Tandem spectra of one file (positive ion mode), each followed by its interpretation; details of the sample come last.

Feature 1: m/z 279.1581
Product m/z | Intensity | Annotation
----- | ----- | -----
149.0232 | 100.00 | C8H5O3+
279.1573 | 4.38 | C16H23O4+ precursor
Call: Likely formula C16H22O4 ([M+H]+, ion C16H23O4+). Likely class: Benzene and substituted derivatives. Eluted at 1995 s.
Chance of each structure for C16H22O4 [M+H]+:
  0.26 Octyl hydrogen phthalate, CCCCCCCCOC(=O)c1ccccc1C(=O)O
  0.07 Dibutyl phthalate, CCCCOC(=O)c1ccccc1C(=O)OCCCC
  0.07 Diisobutyl phthalate, CC(C)COC(=O)c1ccccc1C(=O)OCC(C)C
  0.60 other

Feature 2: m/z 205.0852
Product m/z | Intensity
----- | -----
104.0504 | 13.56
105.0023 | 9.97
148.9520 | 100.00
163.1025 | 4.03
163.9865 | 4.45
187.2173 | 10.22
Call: Ion formula C12H13O3+; adduct and structure open. This scan alone may not settle the call. Some main peaks are unassigned, so the spectrum may be mixed. Eluted at 1995 s.

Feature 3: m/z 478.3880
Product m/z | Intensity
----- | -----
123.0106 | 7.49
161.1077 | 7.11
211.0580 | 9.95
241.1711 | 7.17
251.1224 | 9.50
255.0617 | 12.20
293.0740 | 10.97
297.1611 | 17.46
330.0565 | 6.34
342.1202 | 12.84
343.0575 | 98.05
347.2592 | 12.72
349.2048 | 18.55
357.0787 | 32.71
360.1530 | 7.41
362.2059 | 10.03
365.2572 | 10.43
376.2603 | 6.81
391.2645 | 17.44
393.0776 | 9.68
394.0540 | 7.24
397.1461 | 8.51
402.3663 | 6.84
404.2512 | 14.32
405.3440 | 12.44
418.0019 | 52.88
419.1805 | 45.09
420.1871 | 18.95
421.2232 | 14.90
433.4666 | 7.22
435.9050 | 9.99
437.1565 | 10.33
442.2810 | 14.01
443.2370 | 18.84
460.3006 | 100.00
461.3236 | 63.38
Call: Tentative composition C29H52NO4+. Some main peaks are unassigned, so the spectrum may be mixed. Eluted at 1935 s.

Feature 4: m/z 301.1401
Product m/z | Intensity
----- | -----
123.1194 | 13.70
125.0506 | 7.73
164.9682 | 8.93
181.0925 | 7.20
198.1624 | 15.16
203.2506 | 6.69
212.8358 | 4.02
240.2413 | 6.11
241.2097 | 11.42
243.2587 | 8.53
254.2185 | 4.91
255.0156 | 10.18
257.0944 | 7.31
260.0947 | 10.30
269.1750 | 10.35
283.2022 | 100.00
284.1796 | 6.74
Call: Tentative composition C16H22NaO4+. This scan alone may not settle the call. Eluted at 1982 s.

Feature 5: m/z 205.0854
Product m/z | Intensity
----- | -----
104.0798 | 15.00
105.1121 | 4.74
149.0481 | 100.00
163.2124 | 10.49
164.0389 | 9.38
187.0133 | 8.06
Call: Tentative composition C12H13O3+. This scan alone may not settle the call. Some main peaks are unassigned, so the spectrum may be mixed. Eluted at 1905 s.

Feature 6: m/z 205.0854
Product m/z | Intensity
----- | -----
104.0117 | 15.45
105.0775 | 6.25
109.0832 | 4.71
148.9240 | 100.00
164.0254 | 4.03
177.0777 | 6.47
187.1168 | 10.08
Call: Tentative composition C12H13O3+. This scan alone may not settle the call. Some main peaks are unassigned, so the spectrum may be mixed. Eluted at 1956 s.

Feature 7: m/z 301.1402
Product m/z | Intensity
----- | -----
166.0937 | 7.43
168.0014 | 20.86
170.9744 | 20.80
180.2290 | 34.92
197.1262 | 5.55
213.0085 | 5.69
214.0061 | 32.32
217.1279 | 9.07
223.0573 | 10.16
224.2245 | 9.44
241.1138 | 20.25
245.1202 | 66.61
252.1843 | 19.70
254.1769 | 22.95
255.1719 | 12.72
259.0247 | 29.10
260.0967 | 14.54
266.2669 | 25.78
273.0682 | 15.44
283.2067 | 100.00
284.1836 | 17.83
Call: Tentative composition C16H22NaO4+. This scan alone may not settle the call. Eluted at 1942 s.

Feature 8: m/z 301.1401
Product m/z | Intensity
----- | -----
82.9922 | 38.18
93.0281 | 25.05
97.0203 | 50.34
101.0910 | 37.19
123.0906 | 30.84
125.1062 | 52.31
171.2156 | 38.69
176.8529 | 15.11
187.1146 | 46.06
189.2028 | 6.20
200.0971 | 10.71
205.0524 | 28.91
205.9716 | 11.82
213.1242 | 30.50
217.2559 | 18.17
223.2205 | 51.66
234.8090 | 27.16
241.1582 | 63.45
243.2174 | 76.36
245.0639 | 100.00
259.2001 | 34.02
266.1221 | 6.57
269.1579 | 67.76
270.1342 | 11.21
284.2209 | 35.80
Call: Tentative composition C16H22NaO4+. This scan alone may not settle the call. Eluted at 1904 s.

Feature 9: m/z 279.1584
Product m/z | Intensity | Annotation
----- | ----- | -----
149.0233 | 100.00 | C8H5O3+
279.1558 | 4.03 | C16H23O4+ precursor
Call: Likely formula C16H22O4 ([M+H]+, ion C16H23O4+). Eluted at 1917 s.
Chance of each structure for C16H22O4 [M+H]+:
  0.27 Dibutyl phthalate, CCCCOC(=O)c1ccccc1C(=O)OCCCC
  0.07 Diisobutyl phthalate, CC(C)COC(=O)c1ccccc1C(=O)OCC(C)C
  0.07 Octyl hydrogen phthalate, CCCCCCCCOC(=O)c1ccccc1C(=O)O
  0.59 other

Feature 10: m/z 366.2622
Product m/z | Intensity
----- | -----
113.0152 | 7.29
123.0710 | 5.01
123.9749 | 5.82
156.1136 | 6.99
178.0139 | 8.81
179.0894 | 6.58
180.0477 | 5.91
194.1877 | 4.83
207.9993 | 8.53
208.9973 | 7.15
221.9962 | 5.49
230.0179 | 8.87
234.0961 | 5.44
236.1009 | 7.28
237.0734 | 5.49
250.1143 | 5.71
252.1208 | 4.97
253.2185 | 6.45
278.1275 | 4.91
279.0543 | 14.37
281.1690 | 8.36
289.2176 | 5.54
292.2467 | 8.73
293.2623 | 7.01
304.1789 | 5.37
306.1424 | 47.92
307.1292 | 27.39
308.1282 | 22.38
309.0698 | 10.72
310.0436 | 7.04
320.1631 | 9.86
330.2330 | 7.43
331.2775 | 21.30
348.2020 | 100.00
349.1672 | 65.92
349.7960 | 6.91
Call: Tentative composition C21H36NO4+. This scan alone may not settle the call. Some main peaks are unassigned, so the spectrum may be mixed. Eluted at 1966 s.

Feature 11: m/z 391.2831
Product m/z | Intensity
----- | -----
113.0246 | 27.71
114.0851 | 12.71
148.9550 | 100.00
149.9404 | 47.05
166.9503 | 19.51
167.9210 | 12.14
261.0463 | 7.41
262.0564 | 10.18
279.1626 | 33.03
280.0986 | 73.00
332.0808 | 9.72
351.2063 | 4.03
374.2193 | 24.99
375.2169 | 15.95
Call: Tentative composition C24H39O4+. Some main peaks are unassigned, so the spectrum may be mixed. Eluted at 1965 s.

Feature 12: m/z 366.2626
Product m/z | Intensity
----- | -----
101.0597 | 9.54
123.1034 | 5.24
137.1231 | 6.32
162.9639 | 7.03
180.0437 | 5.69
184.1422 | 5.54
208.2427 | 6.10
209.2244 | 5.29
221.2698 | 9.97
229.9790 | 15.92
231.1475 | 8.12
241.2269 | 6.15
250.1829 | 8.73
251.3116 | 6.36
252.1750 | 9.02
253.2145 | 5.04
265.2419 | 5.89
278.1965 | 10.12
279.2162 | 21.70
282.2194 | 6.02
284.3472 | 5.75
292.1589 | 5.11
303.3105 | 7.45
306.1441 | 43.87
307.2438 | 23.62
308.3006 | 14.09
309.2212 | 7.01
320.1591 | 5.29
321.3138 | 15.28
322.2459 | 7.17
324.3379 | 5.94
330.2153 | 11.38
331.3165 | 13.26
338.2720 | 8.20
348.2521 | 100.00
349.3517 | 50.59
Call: Tentative composition C21H36NO4+. Some main peaks are unassigned, so the spectrum may be mixed. Eluted at 1991 s.

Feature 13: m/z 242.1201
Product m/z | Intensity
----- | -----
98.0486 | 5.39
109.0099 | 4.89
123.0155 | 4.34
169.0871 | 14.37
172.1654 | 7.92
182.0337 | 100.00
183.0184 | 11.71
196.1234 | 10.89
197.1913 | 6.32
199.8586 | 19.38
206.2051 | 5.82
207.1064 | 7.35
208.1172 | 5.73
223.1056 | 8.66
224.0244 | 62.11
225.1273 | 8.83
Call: Tentative composition C12H20NO2S+. This scan alone may not settle the call. Some main peaks are unassigned, so the spectrum may be mixed. Eluted at 1998 s.

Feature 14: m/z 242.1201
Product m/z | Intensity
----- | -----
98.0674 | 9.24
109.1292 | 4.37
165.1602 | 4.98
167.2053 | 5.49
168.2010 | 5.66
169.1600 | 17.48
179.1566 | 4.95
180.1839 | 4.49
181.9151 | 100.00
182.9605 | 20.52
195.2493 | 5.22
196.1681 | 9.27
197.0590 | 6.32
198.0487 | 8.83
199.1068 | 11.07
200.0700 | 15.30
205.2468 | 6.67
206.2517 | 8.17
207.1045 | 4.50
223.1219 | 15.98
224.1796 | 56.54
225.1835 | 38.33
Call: Tentative composition C12H20NO2S+. This scan alone may not settle the call. Some main peaks are unassigned, so the spectrum may be mixed. Eluted at 1972 s.

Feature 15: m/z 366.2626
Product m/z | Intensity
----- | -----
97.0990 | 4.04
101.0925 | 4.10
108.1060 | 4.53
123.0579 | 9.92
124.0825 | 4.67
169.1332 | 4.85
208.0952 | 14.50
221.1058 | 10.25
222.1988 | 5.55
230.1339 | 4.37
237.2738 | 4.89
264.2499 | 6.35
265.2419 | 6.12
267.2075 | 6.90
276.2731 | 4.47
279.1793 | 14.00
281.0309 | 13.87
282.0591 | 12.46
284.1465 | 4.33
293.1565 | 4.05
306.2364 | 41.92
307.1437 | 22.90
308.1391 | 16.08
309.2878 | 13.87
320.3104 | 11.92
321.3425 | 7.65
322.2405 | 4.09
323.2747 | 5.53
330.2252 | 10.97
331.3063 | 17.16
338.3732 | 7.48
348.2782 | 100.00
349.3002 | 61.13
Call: Tentative composition C21H36NO4+. This scan alone may not settle the call. Some main peaks are unassigned, so the spectrum may be mixed. Eluted at 1926 s.

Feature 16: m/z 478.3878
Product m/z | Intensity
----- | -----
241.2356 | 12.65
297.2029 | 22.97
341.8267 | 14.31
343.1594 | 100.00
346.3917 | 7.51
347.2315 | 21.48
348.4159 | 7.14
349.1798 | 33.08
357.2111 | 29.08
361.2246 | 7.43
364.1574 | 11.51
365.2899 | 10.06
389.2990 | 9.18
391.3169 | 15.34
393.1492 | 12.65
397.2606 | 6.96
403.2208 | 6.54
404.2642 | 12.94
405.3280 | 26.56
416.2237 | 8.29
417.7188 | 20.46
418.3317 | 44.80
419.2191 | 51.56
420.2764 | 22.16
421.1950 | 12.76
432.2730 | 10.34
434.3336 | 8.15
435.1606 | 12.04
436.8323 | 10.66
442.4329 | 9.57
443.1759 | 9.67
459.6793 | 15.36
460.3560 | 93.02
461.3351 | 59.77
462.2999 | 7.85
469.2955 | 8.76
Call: Tentative composition C29H52NO4+. Some main peaks are unassigned, so the spectrum may be mixed. Eluted at 1973 s.

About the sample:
Mass spectrometer: LTQ Velos ETD
Study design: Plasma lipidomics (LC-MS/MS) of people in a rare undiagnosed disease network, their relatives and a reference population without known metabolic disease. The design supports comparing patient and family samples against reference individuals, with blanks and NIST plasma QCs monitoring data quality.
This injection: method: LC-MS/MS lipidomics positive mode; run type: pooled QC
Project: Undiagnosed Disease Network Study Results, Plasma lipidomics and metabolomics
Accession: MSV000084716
